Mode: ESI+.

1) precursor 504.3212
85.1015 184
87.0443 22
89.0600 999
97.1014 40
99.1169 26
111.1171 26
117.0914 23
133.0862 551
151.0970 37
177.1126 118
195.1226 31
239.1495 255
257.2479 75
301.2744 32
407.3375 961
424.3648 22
Likely C12-alkyl-5-ethoxy-sulfate, CCCCCCCCCCCCOCCOCCOCCOCCOCCOS(=O)(=O)O or a close isomer (C22H46O9S, [M+NH4]+). Class: Organic sulfuric acids and derivatives. Confidence 0.74. Eluted at 6.0 min.
Ranked candidates for C22H46O9S [M+NH4]+: 74% C12-alkyl-5-ethoxy-sulfate, CCCCCCCCCCCCOCCOCCOCCOCCOCCOS(=O)(=O)O; 26% something else

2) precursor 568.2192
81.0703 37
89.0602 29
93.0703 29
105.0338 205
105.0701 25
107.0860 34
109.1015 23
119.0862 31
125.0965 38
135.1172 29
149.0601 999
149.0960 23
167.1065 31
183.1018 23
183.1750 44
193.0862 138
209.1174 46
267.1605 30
Likely formula C30H30O10 ([M+NH4]+, ion C30H34NO10+). Confidence 0.78. Eluted at 6.0 min.
Ranked candidates for C30H30O10 [M+NH4]+: 15% O=C(OCCOCCOC(=O)c1ccccc1C(=O)OCCOCCOC(=O)c1ccccc1)c1ccccc1 (in silico); 85% something else

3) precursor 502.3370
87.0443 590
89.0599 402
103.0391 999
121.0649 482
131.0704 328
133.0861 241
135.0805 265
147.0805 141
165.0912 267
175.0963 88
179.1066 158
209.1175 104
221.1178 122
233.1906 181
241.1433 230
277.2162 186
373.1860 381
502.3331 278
Tentatively CC(C)(C)CC(C)(C)c1ccc(OCCOCCOCCOCCOCCOCC(=O)O)cc1 (C26H44O8, [M+NH4]+). Confidence 0.58. Eluted at 6.1 min.
Ranked candidates for C26H44O8 [M+NH4]+: 58% CC(C)(C)CC(C)(C)c1ccc(OCCOCCOCCOCCOCCOCC(=O)O)cc1; 12% CCCCCCCCc1ccc(OCCOCCOCCOCCOCCOCC(=O)O)cc1; 3% CCCCCC(C)(C)c1ccc(OCCOCCOCCOCCOCCOCC(=O)O)cc1; 27% something else

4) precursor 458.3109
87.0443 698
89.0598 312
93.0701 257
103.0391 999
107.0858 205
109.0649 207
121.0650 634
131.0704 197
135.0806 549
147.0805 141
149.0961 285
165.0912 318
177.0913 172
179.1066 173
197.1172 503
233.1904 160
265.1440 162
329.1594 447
Likely formula C24H40O7 ([M+NH4]+, ion C24H44NO7+). Confidence 0.82. Eluted at 6.1 min.
Ranked candidates for C24H40O7 [M+NH4]+: 12% CC(C)(C)CC(C)(C)c1ccc(OCCOCCOCCOCCOCC(=O)O)cc1 (in silico); 10% CCCCCC(C)(C)c1ccc(OCCOCCOCCOCCOCC(=O)O)cc1; 78% something else

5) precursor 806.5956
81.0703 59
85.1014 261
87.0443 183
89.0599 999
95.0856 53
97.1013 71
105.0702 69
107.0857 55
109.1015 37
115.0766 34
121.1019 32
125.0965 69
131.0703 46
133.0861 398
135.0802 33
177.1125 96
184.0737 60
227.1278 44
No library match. No formula scored well. Small ions: 133.0861 C6H13O3+, 125.0965 C8H13O+, 105.0702 C8H9+, 97.1013 C7H13+, 89.0599 C4H9O2+, 87.0443 C4H7O2+, 85.1014 C6H13+, 81.0703 C6H9+. Possible markers: 133.0861 (polyethylene glycol unit), 89.0599 (polyethylene glycol unit). Eluted at 6.1 min.

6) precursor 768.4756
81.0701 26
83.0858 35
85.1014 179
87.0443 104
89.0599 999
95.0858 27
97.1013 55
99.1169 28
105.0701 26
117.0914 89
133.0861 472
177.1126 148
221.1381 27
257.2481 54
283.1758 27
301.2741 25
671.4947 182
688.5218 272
Likely formula C34H70O15S ([M+NH4]+, ion C34H74NO15S+). Confidence 0.78. Eluted at 6.2 min.
Ranked candidates for C34H70O15S [M+NH4]+: 47% CCCCCCCCCCCCOCCOCCOCCOCCOCCOCCOCCOCCOCCOCCOCCOS(=O)(=O)O; 53% something else

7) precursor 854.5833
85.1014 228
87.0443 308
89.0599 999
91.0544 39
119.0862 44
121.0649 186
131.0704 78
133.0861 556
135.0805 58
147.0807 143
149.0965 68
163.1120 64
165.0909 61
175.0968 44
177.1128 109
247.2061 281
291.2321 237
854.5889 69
Tentatively CCCCCCCCCc1ccc(OCCOCCOCCOCCOCCOCCOCCOCCOCCOCCOCCOCCOCCOCCO)cc1 (C43H80O15, [M+NH4]+). Confidence 0.51. Eluted at 6.3 min.
Ranked candidates for C43H80O15 [M+NH4]+: 51% CCCCCCCCCc1ccc(OCCOCCOCCOCCOCCOCCOCCOCCOCCOCCOCCOCCOCCOCCO)cc1; 5% CCCCCCC(C)(C)c1ccc(OCCOCCOCCOCCOCCOCCOCCOCCOCCOCCOCCOCCOCCOCCO)cc1; 44% something else

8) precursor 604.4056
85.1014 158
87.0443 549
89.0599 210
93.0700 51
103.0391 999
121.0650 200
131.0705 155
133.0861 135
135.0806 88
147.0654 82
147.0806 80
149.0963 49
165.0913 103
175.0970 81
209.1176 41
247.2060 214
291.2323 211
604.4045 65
Tentatively CCCCCCCCCc1ccc(OCCOCCOCCOCCOCCOCCOCCOCC(=O)O)cc1 or a related isomer (C31H54O10, [M+NH4]+). Class: Phenol ethers. Confidence 0.53. Eluted at 6.4 min.
Ranked candidates for C31H54O10 [M+NH4]+: 39% CCCCCCCCCc1ccc(OCCOCCOCCOCCOCCOCCOCCOCC(=O)O)cc1; 5% CCC(C)CCC(CC)c1ccc(OCCOCCOCCOCCOCCOCCOCCOCC(=O)O)cc1; 3% CCCCCCC(C)(C)c1ccc(OCCOCCOCCOCCOCCOCCOCCOCC(=O)O)cc1 (in silico); 53% something else

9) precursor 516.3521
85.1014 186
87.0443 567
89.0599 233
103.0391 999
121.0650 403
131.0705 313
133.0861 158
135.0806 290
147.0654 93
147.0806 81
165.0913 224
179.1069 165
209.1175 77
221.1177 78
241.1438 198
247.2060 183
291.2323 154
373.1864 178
Tentatively CCCCCCCCCc1ccc(OCCOCCOCCOCCOCCOCC(=O)O)cc1 or a related isomer (C27H46O8, [M+NH4]+). Confidence 0.52. Eluted at 6.4 min.
Ranked candidates for C27H46O8 [M+NH4]+: 42% CCCCCCCCCc1ccc(OCCOCCOCCOCCOCCOCC(=O)O)cc1; 8% CCC(C)CCC(CC)c1ccc(OCCOCCOCCOCCOCCOCC(=O)O)cc1; 50% something else

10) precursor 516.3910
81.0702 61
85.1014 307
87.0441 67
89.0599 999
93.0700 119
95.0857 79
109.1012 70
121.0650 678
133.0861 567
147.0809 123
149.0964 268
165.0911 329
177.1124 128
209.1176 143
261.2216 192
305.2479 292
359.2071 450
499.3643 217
Tentatively CCCCCCCCCCc1ccc(OCCOCCOCCOCCOCCOCCO)cc1 or a related isomer (C28H50O7, [M+NH4]+). Confidence 0.52. Eluted at 6.7 min.
Ranked candidates for C28H50O7 [M+NH4]+: 30% CCCCCCCCCCc1ccc(OCCOCCOCCOCCOCCOCCO)cc1; 3% CCCCCCCC(C)(C)c1ccc(OCCOCCOCCOCCOCCOCCO)cc1 (in silico); 67% something else

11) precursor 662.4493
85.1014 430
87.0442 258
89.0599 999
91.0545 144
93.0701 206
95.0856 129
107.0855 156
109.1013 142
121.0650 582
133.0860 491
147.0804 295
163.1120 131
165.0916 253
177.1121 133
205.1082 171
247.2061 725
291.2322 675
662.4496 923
Tentatively CCCCCCCCCc1ccc(OCCOCCOCCOCCOCCOCCOCCOCCOCCC(=O)O)cc1 (C34H60O11, [M+NH4]+). Confidence 0.53. Eluted at 6.8 min.
Ranked candidates for C34H60O11 [M+NH4]+: 53% CCCCCCCCCc1ccc(OCCOCCOCCOCCOCCOCCOCCOCCOCCC(=O)O)cc1; 5% CCCCCCCCCc1ccc(OCCOCCOCCOCCOCCOCCOCCOCCOCC(=O)OC)cc1; 3% CCCCCCCCc1ccc(OCCOCCOCCOCCOCCOCCOCCOCCOCCOCC=O)cc1; 39% something else

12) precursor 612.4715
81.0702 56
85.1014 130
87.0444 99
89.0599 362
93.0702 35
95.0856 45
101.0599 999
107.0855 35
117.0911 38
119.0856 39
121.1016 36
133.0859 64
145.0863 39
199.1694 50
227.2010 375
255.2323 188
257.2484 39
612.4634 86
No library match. No formula scored well. Small ions: 133.0859 C6H13O3+, 101.0599 C5H9O2+, 89.0599 C4H9O2+, 87.0444 C4H7O2+, 85.1014 C6H13+, 81.0702 C6H9+. Possible markers: 89.0599 (polyethylene glycol unit). Eluted at 6.9 min.

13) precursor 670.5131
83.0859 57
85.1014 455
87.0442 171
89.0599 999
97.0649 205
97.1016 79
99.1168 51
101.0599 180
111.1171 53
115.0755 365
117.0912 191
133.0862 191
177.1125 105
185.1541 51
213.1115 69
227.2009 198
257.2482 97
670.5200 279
Likely formula C34H68O11 ([M+NH4]+, ion C34H72NO11+). Confidence 0.80. Eluted at 7.1 min.
Ranked candidates for C34H68O11 [M+NH4]+: 22% C=COCCOCCOCCOCCOCCOCCOCCOCCOCCOCCOCCCCCCCCCCCC; 3% CCCCCCCCCCCCOCCOCCOCCOCCOCCOCCOCCOCCOCC1COC(C)(C)O1 (in silico); 75% something else

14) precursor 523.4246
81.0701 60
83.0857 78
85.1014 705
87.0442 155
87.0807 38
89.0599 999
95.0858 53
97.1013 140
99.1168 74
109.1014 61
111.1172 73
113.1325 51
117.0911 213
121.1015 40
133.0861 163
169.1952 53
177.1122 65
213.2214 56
Tentatively CCCCCCCCCCCCCCOCCOCCOCCOCCOCCOCCOCCO or a related isomer (C28H58O8, [M+H]+). Class: Organooxygen compounds. Confidence 0.51. Eluted at 7.1 min.
Ranked candidates for C28H58O8 [M+H]+: 7% CCCCCCCCCCCCCCOCCOCCOCCOCCOCCOCCOCCO; 5% CCCCCCCCCCCCOCC(C)OCC(C)OCCOCCOCCOCCOCCO; 88% something else

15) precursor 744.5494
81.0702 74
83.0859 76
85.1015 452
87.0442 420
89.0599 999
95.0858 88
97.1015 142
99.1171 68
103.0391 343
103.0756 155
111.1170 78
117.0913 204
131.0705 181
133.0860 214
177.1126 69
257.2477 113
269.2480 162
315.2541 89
Tentative composition C37H78NO13+. A better scan would help confirm this. Confidence 0.71. Eluted at 7.1 min.
Ranked candidates for C37H74O13 [M+NH4]+: 35% CCCCCCCCCCCCCOCCOCCOCCOCCOCCOCCOCCOCCOCCOCCOCCOC(C)=O; 65% something else

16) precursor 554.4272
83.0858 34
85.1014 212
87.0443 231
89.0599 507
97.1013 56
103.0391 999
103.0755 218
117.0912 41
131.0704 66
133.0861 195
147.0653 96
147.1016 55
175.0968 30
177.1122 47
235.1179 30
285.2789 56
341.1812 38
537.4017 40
Likely CCCCCCCCCCCCCCOCCOCCOCCOCCOCCOCCOCC(=O)O or a close isomer (C28H56O9, [M+NH4]+). Class: Carboxylic acids and derivatives. Confidence 0.72. Eluted at 7.2 min.
Ranked candidates for C28H56O9 [M+NH4]+: 72% CCCCCCCCCCCCCCOCCOCCOCCOCCOCCOCCOCC(=O)O; 28% something else

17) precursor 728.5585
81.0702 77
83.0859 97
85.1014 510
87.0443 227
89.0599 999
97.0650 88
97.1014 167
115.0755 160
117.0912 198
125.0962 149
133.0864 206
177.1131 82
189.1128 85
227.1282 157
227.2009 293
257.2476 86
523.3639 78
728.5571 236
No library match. No formula scored well. Small ions: 133.0864 C6H13O3+, 125.0962 C8H13O+, 117.0912 C6H13O2+, 115.0755 C6H11O2+, 97.1014 C7H13+, 89.0599 C4H9O2+, 87.0443 C4H7O2+, 85.1014 C6H13+. Possible markers: 133.0864 (polyethylene glycol unit), 89.0599 (polyethylene glycol unit). Eluted at 7.3 min.

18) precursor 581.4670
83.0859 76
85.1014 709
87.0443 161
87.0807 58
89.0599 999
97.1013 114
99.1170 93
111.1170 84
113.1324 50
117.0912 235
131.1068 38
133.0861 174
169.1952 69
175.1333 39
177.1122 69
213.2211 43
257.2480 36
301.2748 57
Tentative composition C31H65O9+. Class: Organooxygen compounds. Confidence 0.77. Eluted at 7.3 min.

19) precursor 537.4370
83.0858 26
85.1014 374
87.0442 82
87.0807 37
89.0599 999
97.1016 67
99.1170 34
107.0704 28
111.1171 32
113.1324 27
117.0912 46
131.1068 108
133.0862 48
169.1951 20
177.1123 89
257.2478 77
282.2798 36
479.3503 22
Likely formula C29H60O8 ([M+H]+, ion C29H61O8+). Class: Organooxygen compounds. Confidence 0.84. Eluted at 7.4 min.
Ranked candidates for C29H60O8 [M+H]+: 11% CCCCCCCCCCCCOCCOCCOCCOCCOCCOCCOCCOC(C)C; 10% CCCCCCCCCCCCOCCOCCOCCOCCOCCCCCOCCOCCO; 4% CCCCCCCCCCCCOCC(C)OCC(C)OCC(C)OCCOCCOCCOCCO; 75% something else

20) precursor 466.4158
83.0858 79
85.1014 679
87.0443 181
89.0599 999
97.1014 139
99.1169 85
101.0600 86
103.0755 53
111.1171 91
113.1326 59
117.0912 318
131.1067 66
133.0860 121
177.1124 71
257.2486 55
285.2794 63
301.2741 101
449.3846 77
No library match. No formula scored well. Small ions: 133.0860 C6H13O3+, 117.0912 C6H13O2+, 111.1171 C8H15+, 101.0600 C5H9O2+, 97.1014 C7H13+, 89.0599 C4H9O2+, 87.0443 C4H7O2+, 85.1014 C6H13+. Possible markers: 89.0599 (polyethylene glycol unit). Eluted at 7.6 min.

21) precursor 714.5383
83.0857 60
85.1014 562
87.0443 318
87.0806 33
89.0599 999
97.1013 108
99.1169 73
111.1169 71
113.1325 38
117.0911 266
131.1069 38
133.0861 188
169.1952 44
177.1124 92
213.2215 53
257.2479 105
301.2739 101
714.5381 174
Tentative composition C36H76NO12+. Another ion of the same compound would help confirm this. Confidence 0.52. Eluted at 7.6 min.

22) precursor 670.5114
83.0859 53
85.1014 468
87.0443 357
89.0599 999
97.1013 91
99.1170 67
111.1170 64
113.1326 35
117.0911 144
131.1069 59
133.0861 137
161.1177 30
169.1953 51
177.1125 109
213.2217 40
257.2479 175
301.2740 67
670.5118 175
Likely formula C34H68O11 ([M+NH4]+, ion C34H72NO11+). Confidence 0.81. Eluted at 7.7 min.
Ranked candidates: 11% C=COCCOCCOCCOCCOCCOCCOCCOCCOCCOCCOCCCCCCCCCCCC as [M+NH4]+; 6% CCCCCCCCCCCCOCCOCCOCCOCCOCCOCCOCCOCCOCCOCCOCCN as [M+H]+; 83% something else

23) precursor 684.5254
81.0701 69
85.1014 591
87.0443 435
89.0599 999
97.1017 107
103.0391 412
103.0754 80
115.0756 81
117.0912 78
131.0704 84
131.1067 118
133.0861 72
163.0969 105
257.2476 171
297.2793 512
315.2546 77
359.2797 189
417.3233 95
Likely formula C35H70O11 ([M+NH4]+, ion C35H74NO11+). Confidence 0.89. Eluted at 7.7 min.
Ranked candidates for C35H70O11 [M+NH4]+: 44% C=CCOCCOCCOCCOCCOCCOCCOCCOCCOCCOCCOCCCCCCCCCCCC; 5% CCCCCCCCCCCCOCCOCCOCCOCCOCCOCCOCCOCCOCCOC1CCCCO1; 4% CCCCCCCCCCCCOCCOCCOCCOCCOCCOCCOCCOCCOCCC(=O)OC(C)(C)C; 47% something else

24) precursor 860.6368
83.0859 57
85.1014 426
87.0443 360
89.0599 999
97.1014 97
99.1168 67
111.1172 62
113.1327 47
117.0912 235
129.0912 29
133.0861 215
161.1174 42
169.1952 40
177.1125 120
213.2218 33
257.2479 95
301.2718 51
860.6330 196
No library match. No formula scored well. Small ions: 133.0861 C6H13O3+, 117.0912 C6H13O2+, 111.1172 C8H15+, 99.1168 C7H15+, 97.1014 C7H13+, 89.0599 C4H9O2+, 87.0443 C4H7O2+, 85.1014 C6H13+. Possible markers: 133.0861 (polyethylene glycol unit), 89.0599 (polyethylene glycol unit). Eluted at 7.7 min.

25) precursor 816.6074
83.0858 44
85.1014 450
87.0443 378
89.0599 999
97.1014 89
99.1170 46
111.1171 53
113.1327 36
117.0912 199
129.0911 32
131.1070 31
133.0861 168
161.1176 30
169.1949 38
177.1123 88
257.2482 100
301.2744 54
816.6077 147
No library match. No formula scored well. Small ions: 133.0861 C6H13O3+, 117.0912 C6H13O2+, 111.1171 C8H15+, 97.1014 C7H13+, 89.0599 C4H9O2+, 87.0443 C4H7O2+, 85.1014 C6H13+. Possible markers: 133.0861 (polyethylene glycol unit), 89.0599 (polyethylene glycol unit). Eluted at 7.8 min.

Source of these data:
Species named by the depositors: Homo sapiens
Instrument: Q Exactive
Run details: material: surface swab; extract: ethanol; setting: house
Dataset: Homechem LCMS data
